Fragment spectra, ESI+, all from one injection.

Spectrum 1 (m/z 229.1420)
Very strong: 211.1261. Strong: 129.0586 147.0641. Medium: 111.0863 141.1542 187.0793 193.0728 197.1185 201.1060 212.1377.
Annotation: Tentative composition C12H21O4+. This scan alone may not settle the call. Some main peaks are unassigned, so the spectrum may be mixed. It comes off at 10.5 min.

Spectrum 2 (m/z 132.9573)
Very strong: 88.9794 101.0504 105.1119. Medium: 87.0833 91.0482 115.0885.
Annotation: Likely inorganic or metal-containing ion. This scan alone may not settle the call. Estimated probability 0.70. It comes off at 10.5 min.

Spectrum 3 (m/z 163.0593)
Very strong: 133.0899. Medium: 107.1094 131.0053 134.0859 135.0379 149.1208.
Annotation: Tentative composition C6H11O5+. This scan alone may not settle the call. Some main peaks are unassigned, so the spectrum may be mixed. It comes off at 10.5 min.

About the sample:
Organism or sample type: Homo sapiens
Acquired on: LTQ Orbitrap Velos (Thermo Scientific)
Preparation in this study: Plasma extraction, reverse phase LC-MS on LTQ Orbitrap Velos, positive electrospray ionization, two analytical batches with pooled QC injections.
Material: maternal plasma
Study: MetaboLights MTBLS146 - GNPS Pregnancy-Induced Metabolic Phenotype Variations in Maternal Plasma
